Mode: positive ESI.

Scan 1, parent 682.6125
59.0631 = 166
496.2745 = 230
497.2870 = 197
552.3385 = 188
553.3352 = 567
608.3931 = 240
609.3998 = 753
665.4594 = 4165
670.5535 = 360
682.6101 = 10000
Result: Ion formula C43H81NNaO3+; adduct and structure open. This ion alone may not settle the call. Eluted at 8.4 min.

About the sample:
Organism: Homo sapiens
Method: positive mode QTOF lipidomics
Genotype: empty vector control
Treatment: oleic acid 200 uM
Strain: HuH-7 Lok
Time: 24 h
Medium: delipidated serum DMEM
Material: cultured hepatoma cells
Title: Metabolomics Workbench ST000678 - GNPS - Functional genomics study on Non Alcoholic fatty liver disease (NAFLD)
